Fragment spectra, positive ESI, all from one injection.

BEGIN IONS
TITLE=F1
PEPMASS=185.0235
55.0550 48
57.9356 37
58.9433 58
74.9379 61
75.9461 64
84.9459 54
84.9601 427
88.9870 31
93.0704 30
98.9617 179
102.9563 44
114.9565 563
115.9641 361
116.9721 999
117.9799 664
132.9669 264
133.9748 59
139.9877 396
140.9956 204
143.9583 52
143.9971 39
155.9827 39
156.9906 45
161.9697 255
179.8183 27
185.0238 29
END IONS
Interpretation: Reads as inorganic or metal-containing ion. (p = 0.80). tR 8.1 min.

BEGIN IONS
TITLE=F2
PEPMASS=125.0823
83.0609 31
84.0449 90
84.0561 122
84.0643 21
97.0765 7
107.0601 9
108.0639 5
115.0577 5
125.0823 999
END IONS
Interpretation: Low-mass fragments fit 97.0765 C5H9N2+, 84.0449 C4H6NO+, 83.0609 C4H7N2+. Possible markers: 84.0449 (glutamate or glutamine fragment). No confident formula. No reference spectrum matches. tR 8.1 min.

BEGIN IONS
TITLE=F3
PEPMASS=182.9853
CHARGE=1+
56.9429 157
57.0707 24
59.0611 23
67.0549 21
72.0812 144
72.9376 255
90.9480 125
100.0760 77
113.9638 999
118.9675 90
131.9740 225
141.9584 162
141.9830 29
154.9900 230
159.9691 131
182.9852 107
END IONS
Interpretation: Reads as inorganic or metal-containing ion. (p = 0.80). tR 8.2 min.

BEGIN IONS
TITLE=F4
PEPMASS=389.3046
57.0706 347 C4H9+
58.0658 460
59.0691 55
71.0860 243 C5H11+
91.0546 999 C7H7+
92.0579 397
179.1067 66 C11H15O2+
203.1426 44 C14H19O+
219.1740 545 C15H23O+
233.1896 69 C16H25O+
235.1687 388 C15H23O2+
277.1794 52 C17H25O3+
296.3320 78
297.3338 244
347.2942 98 C23H39O2+ loss of C2H2O
389.3049 728 C25H41O3+ (precursor)
END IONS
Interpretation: Composition C25H41O3+; not identified further. A better scan would help confirm this. (p = 0.95). tR 8.5 min.

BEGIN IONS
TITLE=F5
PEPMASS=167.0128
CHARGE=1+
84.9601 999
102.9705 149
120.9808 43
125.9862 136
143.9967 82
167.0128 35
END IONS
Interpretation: Reads as calcium adduct ion (CaC5H7N2O2+). (p = 0.89). tR 8.4 min.

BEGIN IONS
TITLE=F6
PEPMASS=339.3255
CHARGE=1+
55.0549 479 C4H7+
57.0705 999 C4H9+
67.0547 325 C5H7+
69.0704 646 C5H9+
71.0860 655 C5H11+
79.0549 92 C6H7+
81.0702 397 C6H9+
83.0860 470 C6H11+
85.1015 391 C6H13+
93.0703 285 C7H9+
95.0858 438 C7H11+
97.0651 263 C6H9O+
97.1015 487 C7H13+
107.0858 277 C8H11+
109.1015 247 C8H13+
111.0812 67 C7H11O+
111.1171 81 C8H15+
121.1013 252 C9H13+
123.1173 103 C9H15+
135.1168 235 C10H15+
139.1118 96 C9H15O+
149.1323 213 C11H17+
153.1268 109 C10H17O+
163.1481 180 C12H19+
181.1573 68
191.1792 70
303.3043 231 C22H39+ loss of 2 H2O
321.3157 208 C22H41O+ loss of H2O
END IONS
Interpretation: [M+H-H2O]+ of C22H44O3; a weak lead is 8-hydroxydocosanoic acid, CCCCCCCCCCCCCCC(O)CCCCCCC(=O)O or something close to it. Class: Fatty Acyls. (p = 0.51). tR 8.3 min.

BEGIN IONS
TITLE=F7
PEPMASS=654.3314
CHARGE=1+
57.0706 387 C4H9+
65.0393 41 C5H5+
83.0495 538 C5H7O+
87.1105 39
91.0545 53 C7H7+
105.0702 70 C8H9+
117.0702 39
119.0857 45 C9H11+
132.0936 36
141.0701 83 C11H9+
147.1165 493 C11H15+
151.0160 55 C4H8O4P+
159.0807 45 C11H11O+
163.0148 53 C5H8O4P+
175.0143 57
239.0463 143 C11H12O4P+
253.9865 43
302.2368 35
337.0232 658 C11H15O8P2+
385.2782 38
393.0858 414 C15H23O8P2+
395.8921 37
469.1153 184
525.1774 318
581.2425 520 C29H43O8P2+ loss of C4H11N
637.3048 999 C33H51O8P2+ loss of NH3
END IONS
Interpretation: [M+NH4]+ of C33H50O8P2; best candidate, uncertain: CC(C)(C)c1ccc(OP2(=O)OCC3(CO2)COP(=O)(Oc2ccc(C(C)(C)C)cc2C(C)(C)C)OC3)c(C(C)(C)C)c1. (p = 0.51). tR 8.2 min.
Possible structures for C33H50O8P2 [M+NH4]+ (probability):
  CC(C)(C)c1ccc(OP2(=O)OCC3(CO2)COP(=O)(Oc2ccc(C(C)(C)C)cc2C(C)(C)C)OC3)c(C(C)(C)C)c1 (0.51)
  not listed (0.49)

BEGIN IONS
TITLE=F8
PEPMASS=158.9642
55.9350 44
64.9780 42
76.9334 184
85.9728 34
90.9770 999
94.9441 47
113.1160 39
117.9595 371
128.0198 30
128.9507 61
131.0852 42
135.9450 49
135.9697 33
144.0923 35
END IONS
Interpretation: Reads as inorganic or metal-containing ion. (p = 0.80). tR 8.2 min.

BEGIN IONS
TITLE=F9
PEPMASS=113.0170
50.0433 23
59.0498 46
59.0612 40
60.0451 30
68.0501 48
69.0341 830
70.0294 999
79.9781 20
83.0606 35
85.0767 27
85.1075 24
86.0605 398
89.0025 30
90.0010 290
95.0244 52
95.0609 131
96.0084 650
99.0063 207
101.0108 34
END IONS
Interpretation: No confident formula. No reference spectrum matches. tR 8.4 min.

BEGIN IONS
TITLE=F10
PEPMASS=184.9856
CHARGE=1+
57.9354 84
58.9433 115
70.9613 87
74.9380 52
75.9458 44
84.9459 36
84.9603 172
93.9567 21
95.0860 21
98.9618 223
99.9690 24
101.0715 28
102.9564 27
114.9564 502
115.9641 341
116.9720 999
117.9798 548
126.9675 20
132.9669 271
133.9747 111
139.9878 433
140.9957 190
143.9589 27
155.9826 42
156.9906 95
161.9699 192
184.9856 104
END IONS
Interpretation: Reads as inorganic or metal-containing ion. (p = 0.80). tR 8.4 min.

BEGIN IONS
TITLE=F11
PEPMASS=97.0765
55.0548 24 C4H7+ loss of CH2N2
56.0502 131 C3H6N+ loss of C2H3N
69.0453 27 C3H5N2+ loss of C2H4
70.0292 16
70.0657 14 C4H8N+ loss of HCN
97.0763 999 C5H9N2+ (precursor)
END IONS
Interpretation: Tentative composition C5H9N2+. (p = 0.88). tR 8.2 min.

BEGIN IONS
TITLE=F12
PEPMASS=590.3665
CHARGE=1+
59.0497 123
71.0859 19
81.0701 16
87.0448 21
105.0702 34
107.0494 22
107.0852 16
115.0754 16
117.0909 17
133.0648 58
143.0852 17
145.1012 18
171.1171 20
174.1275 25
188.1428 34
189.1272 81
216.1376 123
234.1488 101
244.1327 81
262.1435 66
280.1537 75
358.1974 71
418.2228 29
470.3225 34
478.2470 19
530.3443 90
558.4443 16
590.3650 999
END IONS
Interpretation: Mass differences fit C2H4O2 to 530.3443. Formula candidates: C26H57NO11P+ (score 0.65, explains 97%); C33H52NO8+ (score 0.13, explains 93%). The first would be C26H56NO11P as [M+H]+. Assuming C26H57NO11P+: fragment formulas: 530.3443 C24H53NO9P+, 470.3225 C22H49NO7P+, 418.2228 C16H37NO9P+, 358.1974 C14H33NO7P+, 280.1537 C15H22NO4+, 262.1435 C15H20NO3+, 234.1488 C14H20NO2+, 216.1376 C14H18NO+, 189.1272 C13H17O+, 188.1428 C13H18N+, 174.1275 C12H16N+, 171.1171 C13H15+, 145.1012 C11H13+, 143.0852 C11H11+, 133.0648 C9H9O+, 117.0909 C6H13O2+, 115.0754 C6H11O2+, 107.0852 C8H11+, 107.0494 C7H7O+, 105.0702 C8H9+, 87.0448 C4H7O2+, 81.0701 C6H9+, 71.0859 C5H11+, 59.0497 C3H7O+. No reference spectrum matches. tR 8.3 min.

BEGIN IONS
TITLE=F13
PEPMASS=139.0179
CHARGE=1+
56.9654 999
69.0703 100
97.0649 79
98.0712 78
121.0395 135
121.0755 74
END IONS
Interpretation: Reads as calcium adduct ion (CaC4H7N2O+). A better scan would help confirm this. (p = 0.90). tR 8.3 min.

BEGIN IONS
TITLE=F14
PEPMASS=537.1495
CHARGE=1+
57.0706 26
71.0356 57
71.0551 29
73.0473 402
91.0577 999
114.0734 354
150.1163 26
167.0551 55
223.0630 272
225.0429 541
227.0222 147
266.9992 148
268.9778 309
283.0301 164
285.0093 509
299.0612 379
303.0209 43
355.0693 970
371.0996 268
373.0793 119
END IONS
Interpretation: Reads as siloxane background ion. (p = 0.95). tR 8.3 min.

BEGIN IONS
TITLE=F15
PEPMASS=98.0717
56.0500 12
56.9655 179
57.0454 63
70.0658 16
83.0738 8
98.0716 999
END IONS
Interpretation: Low-mass fragments fit 70.0658 C4H8N+, 57.0454 C2H5N2+, 56.0500 C3H6N+. No confident formula. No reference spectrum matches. tR 8.1 min.

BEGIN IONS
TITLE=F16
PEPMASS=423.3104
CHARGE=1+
57.0706 196 C4H9+
71.0862 61 C5H11+
93.0704 20
95.0858 29
111.0439 107 C6H7O2+
125.0598 30
145.1007 24
153.0543 142 C8H9O3+
163.1115 29
181.0497 34
181.1214 60
191.1067 120 C12H15O2+
209.1170 999 C12H17O3+
219.1020 22
237.0878 28
237.1117 852 C13H17O4+
255.1228 157 C13H19O5+
293.1736 175 C17H25O4+
311.1845 55 C17H27O5+
367.2463 70
END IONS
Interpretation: Ion C25H43O5+, likely [M+H]+ of C25H42O5; structure open. (p = 0.86). tR 8.4 min.

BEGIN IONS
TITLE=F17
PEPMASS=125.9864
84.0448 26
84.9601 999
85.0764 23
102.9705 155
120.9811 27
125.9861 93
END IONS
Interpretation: Reads as calcium adduct ion (CaC3H4NO2+). (p = 0.65). tR 8.2 min.

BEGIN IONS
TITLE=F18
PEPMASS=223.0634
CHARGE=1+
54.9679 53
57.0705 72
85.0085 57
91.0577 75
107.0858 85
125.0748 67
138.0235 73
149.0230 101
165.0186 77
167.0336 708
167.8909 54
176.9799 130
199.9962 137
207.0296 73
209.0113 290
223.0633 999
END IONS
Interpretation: Low-mass fragments fit 107.0858 C8H11+, 57.0705 C4H9+. No confident formula. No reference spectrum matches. tR 8.4 min.

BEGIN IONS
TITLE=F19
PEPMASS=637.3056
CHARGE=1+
55.0550 71 C4H7+
57.0706 451 C4H9+
65.0393 73 C5H5+
83.0496 704 C5H7O+
91.0546 122 C7H7+
98.9844 46 H4O4P+
105.0702 74 C8H9+
115.0544 31
117.0700 36
119.0855 31
129.0700 32
132.0932 37
141.0698 102 C11H9+
147.1167 443 C11H15+
151.0154 91 C4H8O4P+
159.0805 63 C11H11O+
163.0153 46 C5H8O4P+
169.0759 40
175.0154 90 C6H8O4P+
227.0469 67 C10H12O4P+
239.0462 111
337.0231 660 C11H15O8P2+
393.0860 219 C15H23O8P2+
413.0537 54 C17H19O8P2+
469.1180 110 C21H27O8P2+
525.1802 273 C25H35O8P2+
581.2419 999 C29H43O8P2+ loss of C4H8
637.3033 458 C33H51O8P2+ (precursor)
END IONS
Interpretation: Tentative composition C33H51O8P2+. (p = 0.66). tR 8.2 min.

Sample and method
Acquired on: Q Exactive Plus
This injection: state: CA; method: C18 reverse phase, positive mode, Q Exactive Plus; extract: methanol/dichloromethane/ethyl acetate/acetonitrile 1:1:1:1; material: backyard soil; setting: city: Ladera Ranch
Title: Universtiy of Oklahoma USA soils 2019
